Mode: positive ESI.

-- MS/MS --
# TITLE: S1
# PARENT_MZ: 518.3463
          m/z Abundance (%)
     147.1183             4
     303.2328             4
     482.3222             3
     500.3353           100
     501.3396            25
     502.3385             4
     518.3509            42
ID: Tentative composition C30H48NO6+. Observed at 373 s.

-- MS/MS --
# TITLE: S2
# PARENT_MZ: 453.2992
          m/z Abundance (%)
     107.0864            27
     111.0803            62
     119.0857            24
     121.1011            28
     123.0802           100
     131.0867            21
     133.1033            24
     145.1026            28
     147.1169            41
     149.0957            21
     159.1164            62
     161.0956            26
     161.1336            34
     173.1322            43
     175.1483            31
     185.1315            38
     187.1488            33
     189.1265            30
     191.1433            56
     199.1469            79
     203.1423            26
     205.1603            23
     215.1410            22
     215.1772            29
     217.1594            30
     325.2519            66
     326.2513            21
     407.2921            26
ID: C29H41O4+; most likely C29H40O4 as [M+H]+. No structure assigned. Observed at 381 s.
Fragment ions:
  107.0864: C8H11+
  111.0803: C7H11O+
  119.0857: C9H11+
  121.1011: C9H13+
  123.0802: C8H11O+
  131.0867: C10H11+
  147.1169: C11H15+
  149.0957: C10H13O+
  159.1164: C12H15+
  161.0956: C11H13O+
  161.1336: C12H17+
  173.1322: C13H17+
  175.1483: C13H19+
  187.1488: C14H19+
  191.1433: C13H19O+
  203.1423: C14H19O+
  217.1594: C15H21O+
  325.2519: C23H33O+

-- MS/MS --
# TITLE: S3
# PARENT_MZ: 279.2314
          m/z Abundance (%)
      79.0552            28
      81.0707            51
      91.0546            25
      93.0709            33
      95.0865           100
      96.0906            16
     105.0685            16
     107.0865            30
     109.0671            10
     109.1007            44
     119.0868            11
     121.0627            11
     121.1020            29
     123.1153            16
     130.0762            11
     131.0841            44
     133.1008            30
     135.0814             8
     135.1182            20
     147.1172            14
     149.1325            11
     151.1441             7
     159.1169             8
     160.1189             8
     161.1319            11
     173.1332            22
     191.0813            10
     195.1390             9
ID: Ion formula C18H31O2+; adduct and structure open. A better scan would help confirm this. Observed at 389 s.
Fragment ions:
  79.0552: C6H7+
  81.0707: C6H9+
  91.0546: C7H7+
  93.0709: C7H9+
  95.0865: C7H11+
  107.0865: C8H11+
  109.1007: C8H13+
  121.1020: C9H13+
  133.1008: C10H13+
  135.0814: C9H11O+
  147.1172: C11H15+
  149.1325: C11H17+
  161.1319: C12H17+
  195.1390: C12H19O2+ (loss of C6H12)

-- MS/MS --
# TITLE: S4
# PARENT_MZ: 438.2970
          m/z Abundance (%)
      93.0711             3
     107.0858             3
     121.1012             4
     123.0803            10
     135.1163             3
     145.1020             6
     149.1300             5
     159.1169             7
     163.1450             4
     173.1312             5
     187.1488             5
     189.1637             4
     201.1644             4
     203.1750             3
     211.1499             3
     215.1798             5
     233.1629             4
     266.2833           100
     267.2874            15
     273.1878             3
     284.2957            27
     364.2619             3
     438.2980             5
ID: Tentative composition C21H45NO6P+. Observed at 398 s.

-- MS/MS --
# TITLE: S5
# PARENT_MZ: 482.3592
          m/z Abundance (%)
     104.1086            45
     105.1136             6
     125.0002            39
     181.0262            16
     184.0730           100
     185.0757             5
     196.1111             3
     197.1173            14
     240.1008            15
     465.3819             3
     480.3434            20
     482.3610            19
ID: Likely the lipid LPC O-16:0 (C24H52NO6P, [M+H]+). Observed at 406 s.
Fragment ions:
  125.0002: C2H6O4P+
  181.0262: C5H10O5P+
  184.0730: C5H15NO4P+
  197.1173: C11H17O3+
  240.1008: C8H19NO5P+
  482.3610: precursor

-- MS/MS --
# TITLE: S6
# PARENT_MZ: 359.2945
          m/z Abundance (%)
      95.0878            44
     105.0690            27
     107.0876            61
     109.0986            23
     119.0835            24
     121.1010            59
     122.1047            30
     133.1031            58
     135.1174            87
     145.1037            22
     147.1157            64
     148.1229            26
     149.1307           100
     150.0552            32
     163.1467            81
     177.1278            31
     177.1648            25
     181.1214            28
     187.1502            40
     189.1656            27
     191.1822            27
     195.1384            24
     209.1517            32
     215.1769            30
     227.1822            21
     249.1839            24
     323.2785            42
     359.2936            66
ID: Ion formula C24H39O2+; adduct and structure open. A better scan would help confirm this. Much of the strong signal is not assigned to this ion. Observed at 414 s.

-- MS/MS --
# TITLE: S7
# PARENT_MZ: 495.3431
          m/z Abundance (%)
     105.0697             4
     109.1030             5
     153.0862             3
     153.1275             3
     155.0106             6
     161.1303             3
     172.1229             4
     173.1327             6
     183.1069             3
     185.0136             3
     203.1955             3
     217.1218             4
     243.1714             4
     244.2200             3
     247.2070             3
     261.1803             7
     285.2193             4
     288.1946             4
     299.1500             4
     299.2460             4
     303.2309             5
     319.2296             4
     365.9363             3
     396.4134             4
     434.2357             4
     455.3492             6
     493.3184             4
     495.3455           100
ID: Tentative composition C30H48NaO4+. A better scan would help confirm this. Observed at 416 s.

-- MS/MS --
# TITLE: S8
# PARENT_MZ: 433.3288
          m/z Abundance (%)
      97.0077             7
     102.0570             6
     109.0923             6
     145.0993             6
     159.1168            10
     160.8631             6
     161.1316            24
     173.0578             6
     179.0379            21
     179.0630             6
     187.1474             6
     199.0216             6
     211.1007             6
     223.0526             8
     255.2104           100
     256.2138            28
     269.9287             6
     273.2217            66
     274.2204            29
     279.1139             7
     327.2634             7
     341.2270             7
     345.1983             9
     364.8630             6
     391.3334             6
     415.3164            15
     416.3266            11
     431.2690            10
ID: Ion formula C27H45O4+; adduct and structure open. A better scan would help confirm this. Observed at 419 s.
Candidates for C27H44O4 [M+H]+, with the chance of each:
  Barbourgenin, CC1C2C(CC3C4CCC5CC(O)CCC5(C)C4CCC32C)OC12CCC(CO)CO2 0.06
  CC1COC2(OC3CC4C5CCC6CC(O)CCC6(C)C5CCC4(C)C3C2C)C(O)C1 0.04
  CC1COC(C2(O)OC3CC4C5CCC6CC(O)CCC6(C)C5CCC4(C)C3C2C)C1 0.03
  not listed 0.87
Fragment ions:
  159.1168: C12H15+
  255.2104: C19H27+
  273.2217: C19H29O+

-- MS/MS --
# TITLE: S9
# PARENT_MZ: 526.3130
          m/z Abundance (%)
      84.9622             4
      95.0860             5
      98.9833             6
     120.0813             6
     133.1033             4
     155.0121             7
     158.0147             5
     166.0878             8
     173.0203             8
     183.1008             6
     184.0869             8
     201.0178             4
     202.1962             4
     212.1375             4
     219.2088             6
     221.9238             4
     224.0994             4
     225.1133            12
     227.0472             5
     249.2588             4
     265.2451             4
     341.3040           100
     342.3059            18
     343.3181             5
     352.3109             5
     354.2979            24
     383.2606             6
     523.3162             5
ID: Tentative composition C24H49NO9P+. Likely class: Glycerophospholipids. Observed at 420 s.
Fragment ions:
  95.0860: C7H11+
  98.9833: H4O4P+
  120.0813: C8H10N+
  173.0203: C3H10O6P+
  225.1133: C12H17O4+
  227.0472: C10H12O4P+
  341.3040: C21H41O3+

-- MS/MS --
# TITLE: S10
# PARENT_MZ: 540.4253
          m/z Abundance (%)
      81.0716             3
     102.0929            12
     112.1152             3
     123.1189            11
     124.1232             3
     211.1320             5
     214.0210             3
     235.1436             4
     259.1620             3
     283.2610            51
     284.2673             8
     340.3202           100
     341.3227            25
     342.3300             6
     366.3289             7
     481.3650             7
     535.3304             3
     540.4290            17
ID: Tentative composition C31H58NO6+. A better scan would help confirm this. Observed at 429 s.
Fragment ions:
  340.3202: C21H42NO2+
  540.4290: precursor

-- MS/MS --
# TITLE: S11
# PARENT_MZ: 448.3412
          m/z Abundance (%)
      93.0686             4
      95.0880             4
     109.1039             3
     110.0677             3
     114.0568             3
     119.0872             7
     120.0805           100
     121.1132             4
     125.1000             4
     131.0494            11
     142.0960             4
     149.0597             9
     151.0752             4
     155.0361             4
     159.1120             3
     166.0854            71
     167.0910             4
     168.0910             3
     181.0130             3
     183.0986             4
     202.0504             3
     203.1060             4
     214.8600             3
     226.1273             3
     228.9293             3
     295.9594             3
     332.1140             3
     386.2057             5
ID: Ion formula C27H46NO4+; adduct and structure open. Likely class: Carboxylic acids and derivatives. A better scan would help confirm this. Observed at 432 s.
Fragment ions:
  120.0805: C8H10N+
  131.0494: C9H7O+
  149.0597: C9H9O2+

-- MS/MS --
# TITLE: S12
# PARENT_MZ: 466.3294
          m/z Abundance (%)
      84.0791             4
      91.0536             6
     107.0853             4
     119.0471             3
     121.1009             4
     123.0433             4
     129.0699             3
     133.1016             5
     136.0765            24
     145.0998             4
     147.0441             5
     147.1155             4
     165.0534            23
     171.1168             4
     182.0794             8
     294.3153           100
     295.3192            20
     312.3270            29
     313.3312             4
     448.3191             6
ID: C23H49NO6P+; most likely C23H48NO6P as [M+H]+. No structure assigned. Likely class: Glycerophospholipids. Observed at 433 s.
Fragment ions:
  91.0536: C7H7+
  107.0853: C8H11+
  133.1016: C10H13+
  136.0765: C8H10NO+
  147.0441: C9H7O2+
  171.1168: C13H15+
  294.3153: C20H40N+
  312.3270: C20H42NO+
  448.3191: C23H47NO5P+ (loss of H2O)

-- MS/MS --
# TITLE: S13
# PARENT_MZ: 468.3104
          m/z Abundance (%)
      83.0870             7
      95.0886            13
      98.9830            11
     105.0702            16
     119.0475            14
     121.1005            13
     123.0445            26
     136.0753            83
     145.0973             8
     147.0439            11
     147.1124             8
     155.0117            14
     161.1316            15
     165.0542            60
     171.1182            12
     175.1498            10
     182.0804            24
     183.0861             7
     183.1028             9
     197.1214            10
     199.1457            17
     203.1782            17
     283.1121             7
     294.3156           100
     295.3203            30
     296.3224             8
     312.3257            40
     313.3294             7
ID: Ion formula C29H42NO4+; adduct and structure open. A better scan would help confirm this. Observed at 435 s.

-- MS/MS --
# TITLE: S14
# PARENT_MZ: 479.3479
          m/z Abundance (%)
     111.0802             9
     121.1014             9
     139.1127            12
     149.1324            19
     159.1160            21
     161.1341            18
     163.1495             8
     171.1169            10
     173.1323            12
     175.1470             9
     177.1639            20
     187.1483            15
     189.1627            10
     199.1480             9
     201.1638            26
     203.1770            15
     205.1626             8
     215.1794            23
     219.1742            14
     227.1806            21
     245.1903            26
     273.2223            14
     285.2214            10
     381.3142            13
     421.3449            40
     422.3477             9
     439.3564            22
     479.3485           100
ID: Tentative composition C30H48NaO3+. A better scan would help confirm this. Observed at 445 s.
Fragment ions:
  111.0802: C7H11O+
  121.1014: C9H13+
  139.1127: C9H15O+
  149.1324: C11H17+
  171.1169: C13H15+
  173.1323: C13H17+
  177.1639: C13H21+
  187.1483: C14H19+
  199.1480: C15H19+
  201.1638: C15H21+
  215.1794: C16H23+
  219.1742: C15H23O+
  227.1806: C17H23+
  245.1903: C17H25O+
  273.2223: C19H29O+
  285.2214: C20H29O+
  421.3449: C28H46NaO+ (loss of C2H2O2)
  479.3485: precursor

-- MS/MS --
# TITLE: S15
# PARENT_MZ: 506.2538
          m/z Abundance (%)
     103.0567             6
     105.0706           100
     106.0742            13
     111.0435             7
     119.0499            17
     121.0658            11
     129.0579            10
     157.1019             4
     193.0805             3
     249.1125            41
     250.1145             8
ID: [M+NH4]+ of C30H32O6; a weak lead is Cc1ccc(C2OCC(C3OC(c4ccc(C)cc4)OC4COC(c5ccc(C)cc5)OC43)O2)cc1 or something close to it. Observed at 451 s.
Candidates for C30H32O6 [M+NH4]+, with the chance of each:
  Cc1ccc(C2OCC(C3OC(c4ccc(C)cc4)OC4COC(c5ccc(C)cc5)OC43)O2)cc1 0.19
  not listed 0.81
Fragment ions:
  105.0706: C8H9+
  111.0435: C6H7O2+
  119.0499: C8H7O+
  121.0658: C8H9O+
  249.1125: C14H17O4+

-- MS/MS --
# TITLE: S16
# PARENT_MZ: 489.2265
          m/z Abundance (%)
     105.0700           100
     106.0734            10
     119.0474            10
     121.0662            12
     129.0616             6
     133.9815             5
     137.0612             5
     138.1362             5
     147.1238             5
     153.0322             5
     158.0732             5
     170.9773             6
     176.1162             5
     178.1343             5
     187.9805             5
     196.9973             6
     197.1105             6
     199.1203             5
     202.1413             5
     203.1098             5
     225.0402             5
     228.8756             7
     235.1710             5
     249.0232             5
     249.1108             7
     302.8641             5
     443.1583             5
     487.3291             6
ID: Tentative composition C30H33O6+. Another ion of the same compound would help confirm this. Observed at 452 s.
Fragment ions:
  105.0700: C8H9+
  225.0402: C10H9O6+

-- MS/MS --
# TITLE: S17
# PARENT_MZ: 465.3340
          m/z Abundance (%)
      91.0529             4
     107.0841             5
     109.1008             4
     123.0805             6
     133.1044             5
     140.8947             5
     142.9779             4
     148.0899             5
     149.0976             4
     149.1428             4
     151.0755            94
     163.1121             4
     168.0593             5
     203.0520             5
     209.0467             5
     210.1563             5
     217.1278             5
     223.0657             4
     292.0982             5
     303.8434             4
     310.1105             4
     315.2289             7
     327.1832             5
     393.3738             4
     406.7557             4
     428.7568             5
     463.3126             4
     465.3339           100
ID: Tentative composition C29H46NaO3+. Observed at 460 s.
Fragment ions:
  109.1008: C8H13+
  123.0805: C8H11O+
  151.0755: C9H11O2+
  163.1121: C11H15O+
  315.2289: C19H32NaO2+
  465.3339: precursor

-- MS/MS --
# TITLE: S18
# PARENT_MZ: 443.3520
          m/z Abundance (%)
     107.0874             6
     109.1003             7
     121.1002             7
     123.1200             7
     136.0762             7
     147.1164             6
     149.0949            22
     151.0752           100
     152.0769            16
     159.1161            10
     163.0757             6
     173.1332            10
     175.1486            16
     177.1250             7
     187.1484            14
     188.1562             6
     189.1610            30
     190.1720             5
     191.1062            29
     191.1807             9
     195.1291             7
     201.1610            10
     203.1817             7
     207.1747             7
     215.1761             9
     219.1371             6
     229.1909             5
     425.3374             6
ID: Ion formula C29H47O3+; adduct and structure open. A better scan would help confirm this. Observed at 460 s.
Fragment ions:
  147.1164: C11H15+
  151.0752: C9H11O2+
  159.1161: C12H15+
  163.0757: C10H11O2+
  173.1332: C13H17+
  175.1486: C13H19+
  187.1484: C14H19+
  191.1062: C12H15O2+
  207.1747: C14H23O+

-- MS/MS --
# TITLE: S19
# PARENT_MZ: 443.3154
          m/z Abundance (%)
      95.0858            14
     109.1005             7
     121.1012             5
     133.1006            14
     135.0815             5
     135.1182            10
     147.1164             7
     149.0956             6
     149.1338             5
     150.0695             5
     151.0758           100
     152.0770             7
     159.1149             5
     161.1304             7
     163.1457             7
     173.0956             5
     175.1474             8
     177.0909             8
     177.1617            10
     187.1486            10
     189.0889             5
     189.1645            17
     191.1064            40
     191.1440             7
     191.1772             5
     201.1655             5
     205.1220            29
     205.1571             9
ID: C28H43O4+; most likely C28H42O4 as [M+H]+. No structure assigned. Observed at 462 s.
Candidates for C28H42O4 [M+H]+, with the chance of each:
  COC(=O)C(C)CCCC(C)=CCCC(C)=CCCC1(C)CCc2cc(O)cc(C)c2O1 0.15
  CC(=CCCC(C)=CCCC1(C)CCc2cc(O)c(C)c(C)c2O1)CCC=C(CO)CO 0.11
  CC(=CCCC(C)=CCCC1(C)CCc2c(C)c(O)cc(C)c2O1)CCC=C(CO)CO 0.05
  CC(=CCCC1(C)CCc2c(C)c(O)cc(C)c2O1)CCC=C(C)CCCC(C)C(=O)O 0.03
  not listed 0.66
Fragment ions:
  95.0858: C7H11+
  109.1005: C8H13+
  121.1012: C9H13+
  133.1006: C10H13+
  135.0815: C9H11O+
  147.1164: C11H15+
  149.0956: C10H13O+
  151.0758: C9H11O2+
  173.0956: C12H13O+
  175.1474: C13H19+
  177.0909: C11H13O2+
  187.1486: C14H19+
  189.1645: C14H21+
  191.1064: C12H15O2+
  191.1440: C13H19O+
  205.1220: C13H17O2+

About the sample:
Sample origin: Mus musculus
MS platform: impact
Study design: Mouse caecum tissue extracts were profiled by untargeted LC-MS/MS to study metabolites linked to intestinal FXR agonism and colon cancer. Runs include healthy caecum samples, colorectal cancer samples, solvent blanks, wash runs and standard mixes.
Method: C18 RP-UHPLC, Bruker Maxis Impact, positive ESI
Material: caecum tissue
Health: healthy
Extract: methanol-water (1:1)
Title: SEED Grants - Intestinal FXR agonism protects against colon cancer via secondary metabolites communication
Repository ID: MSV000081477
